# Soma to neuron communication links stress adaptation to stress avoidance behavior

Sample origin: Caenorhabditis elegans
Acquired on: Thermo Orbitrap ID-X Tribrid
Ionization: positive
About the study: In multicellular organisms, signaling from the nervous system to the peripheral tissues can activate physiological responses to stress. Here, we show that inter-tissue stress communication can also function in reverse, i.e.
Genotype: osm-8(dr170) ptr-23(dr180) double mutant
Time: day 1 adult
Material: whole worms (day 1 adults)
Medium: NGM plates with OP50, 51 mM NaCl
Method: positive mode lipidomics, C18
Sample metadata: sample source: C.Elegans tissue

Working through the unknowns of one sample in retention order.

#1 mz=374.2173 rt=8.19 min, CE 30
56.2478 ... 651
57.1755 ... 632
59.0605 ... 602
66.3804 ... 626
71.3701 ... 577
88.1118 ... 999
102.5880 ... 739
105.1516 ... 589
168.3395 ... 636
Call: Tentative composition C18H32NO7+. A better scan would help confirm this. Much of the strong signal is not assigned to this ion. The spectrum may be mixed.

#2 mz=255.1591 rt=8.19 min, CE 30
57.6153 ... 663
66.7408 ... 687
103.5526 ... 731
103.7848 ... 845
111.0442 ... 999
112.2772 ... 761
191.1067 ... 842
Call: Tentative composition C14H23O4+. A better scan would help confirm this. Much of the strong signal is not assigned to this ion. The spectrum may be mixed.

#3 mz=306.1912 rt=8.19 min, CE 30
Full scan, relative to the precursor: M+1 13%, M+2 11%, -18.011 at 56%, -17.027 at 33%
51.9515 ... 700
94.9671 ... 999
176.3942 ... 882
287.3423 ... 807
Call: Tentative composition C14H28NO6+. A better scan would help confirm this. Much of the strong signal is not assigned to this ion.

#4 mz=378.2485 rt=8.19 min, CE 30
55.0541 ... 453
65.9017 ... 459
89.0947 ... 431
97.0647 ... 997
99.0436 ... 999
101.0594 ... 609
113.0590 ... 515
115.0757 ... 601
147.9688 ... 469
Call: Ion C18H36NO7+, likely [M+NH4]+ of C18H32O7; structure open. The spectrum may be mixed.
Fragment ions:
- 55.0541 C4H7+
- 97.0647 C6H9O+
- 99.0436 C5H7O2+
- 101.0594 C5H9O2+
- 113.0590 C6H9O2+
- 115.0757 C6H11O2+

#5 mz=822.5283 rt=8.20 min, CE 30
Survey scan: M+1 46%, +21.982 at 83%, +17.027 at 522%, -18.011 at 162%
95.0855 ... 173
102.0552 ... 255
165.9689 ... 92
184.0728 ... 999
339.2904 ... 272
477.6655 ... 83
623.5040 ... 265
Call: Probably PS 39:6, C45H76NO10P, as [M+H]+.
Fragment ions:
- 95.0855 C7H11+
- 102.0552 C4H8NO2+
- 184.0728 C5H15NO4P+
- 339.2904 C24H37N+•
- 623.5040 C41H67O4+

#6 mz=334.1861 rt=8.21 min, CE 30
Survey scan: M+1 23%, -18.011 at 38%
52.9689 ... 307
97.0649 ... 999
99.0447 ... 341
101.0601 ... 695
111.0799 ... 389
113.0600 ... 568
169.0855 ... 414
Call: Ion C15H28NO7+, likely [M+NH4]+ of C15H24O7; structure open.
Fragment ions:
- 97.0649 C6H9O+
- 99.0447 C5H7O2+
- 101.0601 C5H9O2+
- 111.0799 C7H11O+
- 113.0600 C6H9O2+
- 169.0855 C9H13O3+

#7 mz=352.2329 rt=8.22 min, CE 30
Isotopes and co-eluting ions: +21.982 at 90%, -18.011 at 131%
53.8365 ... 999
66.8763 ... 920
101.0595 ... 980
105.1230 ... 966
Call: Composition C16H34NO7+; not identified further. This ion alone may not settle the call.

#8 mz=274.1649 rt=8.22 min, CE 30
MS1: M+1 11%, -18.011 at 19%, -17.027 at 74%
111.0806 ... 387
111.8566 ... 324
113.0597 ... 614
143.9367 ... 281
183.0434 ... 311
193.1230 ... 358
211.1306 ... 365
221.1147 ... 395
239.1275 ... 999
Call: Composition C13H24NO5+; not identified further. A better scan would help confirm this.
